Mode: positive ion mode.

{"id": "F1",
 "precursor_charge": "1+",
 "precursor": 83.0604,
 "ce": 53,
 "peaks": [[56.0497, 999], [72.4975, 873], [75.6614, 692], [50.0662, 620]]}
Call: The ion is C4H7N2+. This scan alone may not settle the call. Much of the strong signal is not assigned to this ion. RT = 16.3 min

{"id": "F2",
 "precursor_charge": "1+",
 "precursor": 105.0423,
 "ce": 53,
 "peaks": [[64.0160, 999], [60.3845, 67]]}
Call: The ion is C4H6N2Na+. Another ion of the same compound would help confirm this. RT = 16.3 min.
Peak formulas, by exact mass: 64.0160 C2H3NNa+

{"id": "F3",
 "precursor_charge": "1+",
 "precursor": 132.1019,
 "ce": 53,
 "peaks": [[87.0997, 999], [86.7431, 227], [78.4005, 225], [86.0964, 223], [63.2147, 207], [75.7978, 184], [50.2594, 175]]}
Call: C6H14NO2+; most likely C6H13NO2 as [M+H]+. No structure assigned. Much of the strong signal is not assigned to this ion. RT = 16.3 min

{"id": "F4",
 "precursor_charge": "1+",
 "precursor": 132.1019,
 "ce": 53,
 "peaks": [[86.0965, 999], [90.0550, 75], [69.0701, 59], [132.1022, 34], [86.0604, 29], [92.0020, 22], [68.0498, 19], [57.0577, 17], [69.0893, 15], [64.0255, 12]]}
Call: [M+H]+ of C6H13NO2; a weak lead is Leucine, CC(C)CC(N)C(=O)O or something close to it. RT = 16.4 min.
Peak formulas, by exact mass: 69.0701 C5H9+ | 86.0965 C5H12N+ | 90.0550 C3H8NO2+ | 132.1022 precursor
Structure candidates for C6H13NO2 [M+H]+, most likely first: Leucine, CC(C)CC(N)C(=O)O: 0.54 | Isoleucine, CCC(C)C(N)C(=O)O: 0.06 | none of these: 0.40

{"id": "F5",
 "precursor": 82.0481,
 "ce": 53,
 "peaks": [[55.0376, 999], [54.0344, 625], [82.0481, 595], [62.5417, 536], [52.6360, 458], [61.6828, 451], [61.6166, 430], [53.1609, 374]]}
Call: The ion is C4H5N2+. The selected precursor is its M+1 isotope peak. RT = 16.4 min

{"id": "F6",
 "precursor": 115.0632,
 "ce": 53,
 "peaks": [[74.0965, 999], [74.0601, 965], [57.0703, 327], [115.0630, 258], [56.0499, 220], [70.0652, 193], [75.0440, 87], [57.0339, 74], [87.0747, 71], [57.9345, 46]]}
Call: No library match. No formula scored well. Fragments with one fitting formula: 75.0440 C3H7O2+, 74.0601 C3H8NO+, 70.0652 C4H8N+, 57.0703 C4H9+, 57.0339 C3H5O+, 56.0499 C3H6N+. Often a marker: 70.0652 (proline immonium); isomers are possible. The spectrum may be mixed. RT = 16.4 min

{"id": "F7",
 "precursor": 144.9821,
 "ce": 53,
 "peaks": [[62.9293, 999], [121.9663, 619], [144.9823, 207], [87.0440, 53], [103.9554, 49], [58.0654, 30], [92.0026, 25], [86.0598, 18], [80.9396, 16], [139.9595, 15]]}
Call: Reads as inorganic or metal-containing ion. RT = 16.4 min

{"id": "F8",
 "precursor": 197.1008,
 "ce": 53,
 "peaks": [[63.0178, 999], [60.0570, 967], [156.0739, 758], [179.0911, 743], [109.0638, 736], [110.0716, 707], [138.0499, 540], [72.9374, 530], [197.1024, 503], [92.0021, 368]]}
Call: The ion is C6H14N4NaO2+. This scan alone may not settle the call. RT = 16.4 min.
Peak formulas, by exact mass: 109.0638 C5H7N3+• | 110.0716 C5H8N3+ | 156.0739 C4H11N3NaO2+ | 179.0911 C6H12N4NaO+ | 197.1024 precursor
Structure candidates for C6H14N4O2 [M+Na]+, most likely first: Arginine, NC(N)=NCCCC(N)C(=O)O: 0.29 | none of these: 0.71

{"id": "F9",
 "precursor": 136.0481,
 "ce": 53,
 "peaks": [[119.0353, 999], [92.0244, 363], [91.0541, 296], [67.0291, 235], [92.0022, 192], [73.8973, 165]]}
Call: The ion is C4H7N3NaO+. Another ion of the same compound would help confirm this. The spectrum may be mixed. RT = 16.5 min

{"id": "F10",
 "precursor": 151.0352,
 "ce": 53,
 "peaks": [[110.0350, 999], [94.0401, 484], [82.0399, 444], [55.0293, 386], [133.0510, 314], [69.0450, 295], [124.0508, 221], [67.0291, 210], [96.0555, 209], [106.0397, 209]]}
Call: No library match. No formula scored well. Fragments with one fitting formula: 96.0555 C4H6N3+, 82.0399 C3H4N3+. The spectrum may be mixed. RT = 16.5 min

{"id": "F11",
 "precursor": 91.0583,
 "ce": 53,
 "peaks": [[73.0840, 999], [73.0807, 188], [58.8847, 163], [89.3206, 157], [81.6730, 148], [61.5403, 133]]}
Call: The ion is C3H8NO2+. The selected precursor is its M+1 isotope peak. RT = 16.5 min

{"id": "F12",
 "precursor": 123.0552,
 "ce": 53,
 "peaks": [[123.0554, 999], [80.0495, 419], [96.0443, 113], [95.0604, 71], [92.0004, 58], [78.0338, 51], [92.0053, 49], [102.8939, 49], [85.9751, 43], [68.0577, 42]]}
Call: Tentatively Nicotinamide, NC(=O)c1cccnc1 (C6H6N2O, [M+H]+). RT = 16.5 min.
Peak formulas, by exact mass: 78.0338 C5H4N+ | 80.0495 C5H6N+ | 95.0604 C5H7N2+ | 96.0443 C5H6NO+ | 123.0554 precursor
Structure candidates for C6H6N2O [M+H]+, most likely first: Nicotinamide, NC(=O)c1cccnc1: 0.61 | none of these: 0.39

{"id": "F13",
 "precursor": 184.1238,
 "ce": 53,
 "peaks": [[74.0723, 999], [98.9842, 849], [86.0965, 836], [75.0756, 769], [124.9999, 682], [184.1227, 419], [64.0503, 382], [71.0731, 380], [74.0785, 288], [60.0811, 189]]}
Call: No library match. No formula scored well. The spectrum may be mixed. RT = 16.5 min

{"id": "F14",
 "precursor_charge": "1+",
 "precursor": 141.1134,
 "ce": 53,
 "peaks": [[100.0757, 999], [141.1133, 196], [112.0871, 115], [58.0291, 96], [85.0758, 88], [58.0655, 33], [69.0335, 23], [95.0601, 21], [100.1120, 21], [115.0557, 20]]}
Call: The ion is C6H13N4+. RT = 16.5 min

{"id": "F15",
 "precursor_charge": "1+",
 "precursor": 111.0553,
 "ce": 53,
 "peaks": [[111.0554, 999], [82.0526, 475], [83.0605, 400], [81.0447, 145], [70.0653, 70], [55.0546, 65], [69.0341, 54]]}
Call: Likely Imidazole-4-acetaldehyde, O=CCc1c[nH]cn1 (C5H6N2O, [M+H]+). Likely class: Azoles. RT = 16.6 min.
Peak formulas, by exact mass: 55.0546 C4H7+ | 69.0341 C4H5O+ | 81.0447 C4H5N2+ | 83.0605 C4H7N2+ | 111.0554 precursor
Structure candidates for C5H6N2O [M+H]+, most likely first: Imidazole-4-acetaldehyde, O=CCc1c[nH]cn1: 0.81 | none of these: 0.19

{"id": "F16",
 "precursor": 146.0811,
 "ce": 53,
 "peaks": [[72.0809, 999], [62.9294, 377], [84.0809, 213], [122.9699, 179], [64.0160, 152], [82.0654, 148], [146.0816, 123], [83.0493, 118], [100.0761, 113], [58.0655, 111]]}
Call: C6H12NO3+; most likely C6H11NO3 as [M+H]+. No structure assigned. RT = 16.6 min.
Peak formulas, by exact mass: 58.0655 C3H8N+ | 72.0809 C4H10N+ | 82.0654 C5H8N+ | 83.0493 C5H7O+ | 84.0809 C5H10N+ | 100.0761 C5H10NO+ | 146.0816 precursor
Structure candidates for C6H11NO3 [M+H]+, most likely first: 3-amino-4-methyl-2-oxopentanoic acid, CC(C)C(N)C(=O)C(=O)O: 0.35 | 2-formamido-3-methylbutanoic acid, CC(C)C(NC=O)C(=O)O: 0.10 | 3-amino-2-oxohexanoic acid, CCCC(N)C(=O)C(=O)O: 0.04 | none of these: 0.51

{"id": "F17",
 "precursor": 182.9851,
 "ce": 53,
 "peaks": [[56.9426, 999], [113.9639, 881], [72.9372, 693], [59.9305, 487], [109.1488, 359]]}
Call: Reads as inorganic or metal-containing ion. RT = 16.6 min

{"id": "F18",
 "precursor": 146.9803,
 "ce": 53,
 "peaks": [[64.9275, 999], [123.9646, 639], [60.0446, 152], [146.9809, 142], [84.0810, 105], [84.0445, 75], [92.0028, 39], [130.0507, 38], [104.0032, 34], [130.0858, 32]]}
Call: Reads as inorganic or metal-containing ion. RT = 16.6 min

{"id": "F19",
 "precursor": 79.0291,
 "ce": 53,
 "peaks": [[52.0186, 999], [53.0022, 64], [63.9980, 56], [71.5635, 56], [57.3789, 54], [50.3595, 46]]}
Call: C4H3N2+; most likely C4H2N2 as [M+H]+. No structure assigned. RT = 16.6 min.
Peak formulas, by exact mass: 52.0186 C3H2N+
Structure candidates for C4H2N2 [M+H]+, most likely first: fumaronitrile, N#CC=CC#N: 0.12 | 2,6-diazabicyclo[2.2.0]hexa-1(6),2,4-triene, c1nc2ncc1-2: 0.03 | none of these: 0.85

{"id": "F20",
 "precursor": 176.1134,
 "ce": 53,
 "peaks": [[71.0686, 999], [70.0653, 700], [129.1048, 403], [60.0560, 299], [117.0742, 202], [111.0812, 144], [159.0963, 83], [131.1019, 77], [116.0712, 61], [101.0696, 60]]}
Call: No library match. No formula scored well. The spectrum may be mixed. RT = 16.6 min

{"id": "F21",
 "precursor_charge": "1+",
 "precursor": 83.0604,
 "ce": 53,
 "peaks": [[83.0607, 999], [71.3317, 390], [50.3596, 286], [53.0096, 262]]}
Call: The ion is C4H7N2+. This scan alone may not settle the call. RT = 16.7 min

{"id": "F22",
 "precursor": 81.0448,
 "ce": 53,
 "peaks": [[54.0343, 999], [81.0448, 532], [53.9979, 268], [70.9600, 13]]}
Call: C4H5N2+; most likely C4H4N2 as [M+H]+. No structure assigned. RT = 16.7 min.
Peak formulas, by exact mass: 54.0343 C3H4N+ | 81.0448 precursor
Structure candidates for C4H4N2 [M+H]+, most likely first: Pyrimidine, c1cncnc1: 0.37 | Pyrazine, c1cnccn1: 0.19 | Pyridazine, c1ccnnc1: 0.06 | none of these: 0.38

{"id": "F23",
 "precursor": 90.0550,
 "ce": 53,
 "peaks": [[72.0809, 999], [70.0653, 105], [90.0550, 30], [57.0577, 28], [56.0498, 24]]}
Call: The ion is C3H8NO2+. Much of the strong signal is not assigned to this ion. RT = 16.7 min

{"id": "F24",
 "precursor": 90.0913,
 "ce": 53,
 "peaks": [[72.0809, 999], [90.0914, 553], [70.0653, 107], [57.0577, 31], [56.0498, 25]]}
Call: Likely Dimethylethanolamine, CN(C)CCO (C4H11NO, [M+H]+). The spectrum may be mixed. RT = 16.7 min.
Peak formulas, by exact mass: 72.0809 C4H10N+ | 90.0914 precursor
Structure candidates for C4H11NO [M+H]+, most likely first: Dimethylethanolamine, CN(C)CCO: 0.77 | none of these: 0.23

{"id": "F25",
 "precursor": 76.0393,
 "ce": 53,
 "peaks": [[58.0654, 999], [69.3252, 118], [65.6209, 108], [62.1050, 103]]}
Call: The ion is C2H6NO2+. This scan alone may not settle the call. Much of the strong signal is not assigned to this ion. RT = 16.7 min

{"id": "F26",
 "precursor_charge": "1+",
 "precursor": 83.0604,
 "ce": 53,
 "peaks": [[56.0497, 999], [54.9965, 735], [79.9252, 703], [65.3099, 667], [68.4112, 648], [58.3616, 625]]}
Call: The ion is C4H7N2+. Possibly formed in the source. Much of the strong signal is not assigned to this ion. RT = 16.7 min

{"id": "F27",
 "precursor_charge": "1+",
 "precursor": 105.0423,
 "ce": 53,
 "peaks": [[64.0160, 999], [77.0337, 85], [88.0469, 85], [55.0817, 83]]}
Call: Tentative composition C4H6N2Na+. This scan alone may not settle the call. RT = 16.7 min.
Peak formulas, by exact mass: 64.0160 C2H3NNa+

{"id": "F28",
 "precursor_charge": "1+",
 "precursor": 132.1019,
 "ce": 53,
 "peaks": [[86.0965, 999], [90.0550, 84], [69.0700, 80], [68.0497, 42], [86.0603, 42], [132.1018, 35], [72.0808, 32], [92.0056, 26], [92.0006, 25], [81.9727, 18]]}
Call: [M+H]+ of C6H13NO2; a weak lead is Leucine, CC(C)CC(N)C(=O)O or something close to it. Likely class: Carboxylic acids and derivatives. RT = 16.8 min.
Peak formulas, by exact mass: 68.0497 C4H6N+ | 69.0700 C5H9+ | 86.0603 C4H8NO+ | 86.0965 C5H12N+ | 90.0550 C3H8NO2+ | 132.1018 precursor
Structure candidates for C6H13NO2 [M+H]+, most likely first: Leucine, CC(C)CC(N)C(=O)O: 0.54 | Isoleucine, CCC(C)C(N)C(=O)O: 0.06 | none of these: 0.40

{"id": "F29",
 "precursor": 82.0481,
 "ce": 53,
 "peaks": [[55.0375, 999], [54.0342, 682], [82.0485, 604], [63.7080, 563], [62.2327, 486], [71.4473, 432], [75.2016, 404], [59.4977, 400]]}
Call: The ion is C4H5N2+. The selected precursor is its M+1 isotope peak. RT = 16.8 min

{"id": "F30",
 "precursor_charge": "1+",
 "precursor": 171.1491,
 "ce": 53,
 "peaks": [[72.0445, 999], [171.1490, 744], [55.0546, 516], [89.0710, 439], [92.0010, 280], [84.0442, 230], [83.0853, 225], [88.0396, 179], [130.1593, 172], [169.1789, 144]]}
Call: Tentatively 3-Cyclohexyl-1,1-dimethylurea, CN(C)C(=O)NC1CCCCC1 (C9H18N2O, [M+H]+). RT = 16.8 min.
Peak formulas, by exact mass: 55.0546 C4H7+ | 72.0445 C3H6NO+ | 83.0853 C6H11+ | 84.0442 C4H6NO+ | 89.0710 C3H9N2O+ | 171.1490 precursor
Structure candidates for C9H18N2O [M+H]+, most likely first: 3-Cyclohexyl-1,1-dimethylurea, CN(C)C(=O)NC1CCCCC1: 0.59 | N,N,4,4,6-pentamethyl-5,6-dihydro-1,3-oxazin-2-amine, CC1CC(C)(C)N=C(N(C)C)O1: 0.10 | none of these: 0.31

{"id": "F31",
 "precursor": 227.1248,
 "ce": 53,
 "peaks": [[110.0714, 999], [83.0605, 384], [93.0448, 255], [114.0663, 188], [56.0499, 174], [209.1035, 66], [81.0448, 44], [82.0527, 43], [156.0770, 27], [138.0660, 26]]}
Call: The ion is C8H15N6O2+. This scan alone may not settle the call. The spectrum may be mixed. RT = 16.8 min.
Peak formulas, by exact mass: 56.0499 C3H6N+ | 81.0448 C4H5N2+ | 83.0605 C4H7N2+ | 93.0448 C5H5N2+ | 110.0714 C5H8N3+ | 114.0663 C4H8N3O+
Structure candidates for C4H7N3O [2M+H]+, most likely first: Creatinine, CN1CC(=O)NC1=N: 0.30 | none of these: 0.70

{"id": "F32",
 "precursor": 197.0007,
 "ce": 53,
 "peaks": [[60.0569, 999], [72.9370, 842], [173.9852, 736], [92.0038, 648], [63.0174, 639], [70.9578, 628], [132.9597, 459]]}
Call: Reads as iron adduct ion (FeC6H9N2O2+). RT = 16.8 min

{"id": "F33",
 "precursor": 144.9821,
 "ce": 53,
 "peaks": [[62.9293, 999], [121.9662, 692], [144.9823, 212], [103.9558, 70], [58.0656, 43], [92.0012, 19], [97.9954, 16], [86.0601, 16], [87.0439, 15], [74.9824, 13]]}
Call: Reads as inorganic or metal-containing ion. RT = 16.8 min

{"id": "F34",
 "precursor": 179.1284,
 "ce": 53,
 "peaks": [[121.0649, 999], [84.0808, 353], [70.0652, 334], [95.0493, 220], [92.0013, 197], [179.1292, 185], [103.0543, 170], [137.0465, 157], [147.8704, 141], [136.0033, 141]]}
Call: Reads as multiply charged ion. Another ion of the same compound would help confirm this. RT = 16.8 min

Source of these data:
Acquired on: Thermo Q Exactive Orbitrap
Run details: run type: pooled QC; chromatography: HILIC; Merck SeQuant ZIC-HILIC (150 x 2.1 mm, 5 µm); treatment group: Quality Control; material: Duodenum; sample source: Quality Control
Dataset: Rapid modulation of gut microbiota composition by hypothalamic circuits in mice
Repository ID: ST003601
